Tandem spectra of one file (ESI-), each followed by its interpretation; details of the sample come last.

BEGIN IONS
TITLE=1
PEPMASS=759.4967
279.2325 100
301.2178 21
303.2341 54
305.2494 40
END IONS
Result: Likely formula C44H73O8P ([M-H]-, ion C44H72O8P-). The spectrum may be mixed. RT = 8.4 min Collision energy 30.
Peak formulas, by exact mass: m/z 279.2325 C18H31O2-; m/z 301.2178 C20H29O2-; m/z 305.2494 C20H33O2-
Chance of each structure for C44H73O8P [M-H]-: 30% CCC=CCC=CCC=CCC=CCCCCCCC(=O)OC(COC(=O)CCCCCCCCCC=CCC=CCC=CCC)COP(=O)(O)OC; 5% CCC=CCC=CCC=CCC=CCC=CCCCCCC(=O)OC(COC(=O)CCCCCCCC=CCC=CCCCCC)COP(=O)(O)OC; 65% something else

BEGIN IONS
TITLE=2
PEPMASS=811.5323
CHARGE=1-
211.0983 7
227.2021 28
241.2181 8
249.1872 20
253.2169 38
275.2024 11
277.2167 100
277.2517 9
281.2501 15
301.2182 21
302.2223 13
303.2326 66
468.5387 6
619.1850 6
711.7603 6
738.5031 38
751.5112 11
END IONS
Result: Tentative composition C44H77NO10P-. RT = 8.1 min Collision energy 30.

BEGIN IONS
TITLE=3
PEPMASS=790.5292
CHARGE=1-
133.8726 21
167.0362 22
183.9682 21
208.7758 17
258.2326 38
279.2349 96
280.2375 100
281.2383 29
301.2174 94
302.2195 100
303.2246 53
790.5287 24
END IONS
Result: Tentative composition C45H75NO8P-. What was isolated is the M+2 isotope of that ion. RT = 8.3 min Collision energy 30.

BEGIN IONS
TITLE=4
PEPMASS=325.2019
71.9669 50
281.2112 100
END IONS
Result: Tentative composition C18H29O5-. This ion alone may not settle the call. The spectrum may be mixed. RT = 7.8 min Collision energy 30.

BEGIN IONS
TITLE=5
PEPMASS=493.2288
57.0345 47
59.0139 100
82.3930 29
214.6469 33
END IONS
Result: Tentative composition C22H37O12-. This ion alone may not settle the call. The spectrum may be mixed. RT = 7.8 min Collision energy 30.
Peak formulas, by exact mass: m/z 57.0345 C3H5O-; m/z 59.0139 C2H3O2-

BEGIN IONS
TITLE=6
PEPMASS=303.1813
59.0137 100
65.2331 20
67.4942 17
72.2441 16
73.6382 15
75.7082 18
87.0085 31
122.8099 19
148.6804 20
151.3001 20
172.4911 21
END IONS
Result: Tentative composition C15H27O6-. The spectrum may be mixed. RT = 8.3 min Collision energy 30.

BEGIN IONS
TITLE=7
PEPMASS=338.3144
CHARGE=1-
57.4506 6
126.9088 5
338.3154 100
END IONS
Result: Ion formula C22H41O2-; adduct and structure open. What was isolated is the M+1 isotope of that ion. RT = 8.1 min Collision energy 30.

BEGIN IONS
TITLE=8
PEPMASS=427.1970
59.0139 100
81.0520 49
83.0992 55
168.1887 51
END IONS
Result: Tentative composition C21H31O9-. This ion alone may not settle the call. The spectrum may be mixed. RT = 8.2 min Collision energy 30.
Peak formulas, by exact mass: m/z 59.0139 C2H3O2-

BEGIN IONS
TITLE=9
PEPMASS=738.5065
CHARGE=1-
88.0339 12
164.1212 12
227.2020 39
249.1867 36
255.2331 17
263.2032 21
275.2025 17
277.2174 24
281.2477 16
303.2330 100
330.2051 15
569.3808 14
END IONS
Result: Likely formula C41H74NO8P ([M-H]-, ion C41H73NO8P-). Likely class: Glycerophospholipids. RT = 8.5 min Collision energy 30.
Peak formulas, by exact mass: m/z 227.2020 C14H27O2-; m/z 249.1867 C16H25O2-; m/z 255.2331 C16H31O2-; m/z 275.2025 C18H27O2-; m/z 277.2174 C18H29O2-; m/z 281.2477 C18H33O2-; m/z 303.2330 C20H31O2-; m/z 330.2051 C13H33NO6P-

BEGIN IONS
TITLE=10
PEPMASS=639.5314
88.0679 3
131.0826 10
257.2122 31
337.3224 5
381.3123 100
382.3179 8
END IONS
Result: Tentative composition C37H71N2O6-. RT = 8.3 min Collision energy 30.
Peak formulas, by exact mass: m/z 131.0826 C5H11N2O2-; m/z 257.2122 C15H29O3-; m/z 337.3224 C21H41N2O-; m/z 381.3123 C22H41N2O3-

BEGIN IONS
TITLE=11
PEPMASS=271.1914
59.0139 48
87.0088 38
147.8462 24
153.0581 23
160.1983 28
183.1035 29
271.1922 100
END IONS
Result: Tentative composition C15H27O4-. The spectrum may be mixed. RT = 8.3 min Collision energy 30.
Peak formulas, by exact mass: m/z 59.0139 C2H3O2-; m/z 87.0088 C3H3O3- (C12H24O lost); m/z 183.1035 C10H15O3- (C5H12O lost); m/z 271.1922 precursor

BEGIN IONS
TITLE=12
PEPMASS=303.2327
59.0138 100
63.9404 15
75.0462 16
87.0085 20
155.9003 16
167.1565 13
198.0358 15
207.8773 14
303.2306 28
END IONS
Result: Tentative composition C20H31O2-. May be an in-source fragment. The spectrum may be mixed. RT = 8.5 min Collision energy 30.

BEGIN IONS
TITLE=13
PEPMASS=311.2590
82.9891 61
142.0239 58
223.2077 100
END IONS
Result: Tentative composition C19H35O3-. The spectrum may be mixed. RT = 8.1 min Collision energy 30.

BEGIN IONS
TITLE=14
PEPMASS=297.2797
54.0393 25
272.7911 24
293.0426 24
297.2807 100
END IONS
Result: Tentative composition C19H37O2-. The spectrum may be mixed. RT = 8.5 min Collision energy 30.

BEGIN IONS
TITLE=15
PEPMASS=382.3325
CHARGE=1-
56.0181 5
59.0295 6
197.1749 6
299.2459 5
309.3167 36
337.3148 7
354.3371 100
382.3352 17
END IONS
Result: Likely formula C23H45NO3 ([M-H]-, ion C23H44NO3-). RT = 8.2 min Collision energy 30.
Peak formulas, by exact mass: m/z 309.3167 C21H41O- (C2H3NO2 lost); m/z 354.3371 C22H44NO2- (CO lost); m/z 382.3352 precursor

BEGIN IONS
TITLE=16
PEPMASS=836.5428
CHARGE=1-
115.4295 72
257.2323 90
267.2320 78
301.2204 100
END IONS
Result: Tentative composition C46H79NO10P-. A better scan would help confirm this. RT = 8.1 min Collision energy 30.

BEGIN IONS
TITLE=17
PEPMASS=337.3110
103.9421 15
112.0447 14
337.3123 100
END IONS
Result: Ion formula C22H41O2-; adduct and structure open. A better scan would help confirm this. RT = 8.6 min Collision energy 30.

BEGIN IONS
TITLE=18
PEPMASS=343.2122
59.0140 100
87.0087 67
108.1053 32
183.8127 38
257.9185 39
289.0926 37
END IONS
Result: Tentative composition C18H31O6-. The spectrum may be mixed. RT = 8.2 min Collision energy 30.
Peak formulas, by exact mass: m/z 59.0140 C2H3O2-; m/z 87.0087 C3H3O3-

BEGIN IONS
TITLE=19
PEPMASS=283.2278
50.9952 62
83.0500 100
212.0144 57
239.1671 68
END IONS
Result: Tentative composition C17H31O3-. The spectrum may be mixed. RT = 8.1 min Collision energy 30.

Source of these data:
Sample origin: Caenorhabditis elegans
Instrument: Thermo Orbitrap ID-X Tribrid
Preparation in this study: ~5,000 day 1 adult worms, Folch extraction with LipidSplash standards; reversed phase C18 UHPLC (Accucore), Orbitrap ID-X, positive and negative ESI, data-dependent MS2.
This injection: material: whole worms (day 1 adults); time: day 1 adult; method: negative mode lipidomics, C18; genotype: wild type; medium: NGM plates with OP50, 51 mM NaCl
Study: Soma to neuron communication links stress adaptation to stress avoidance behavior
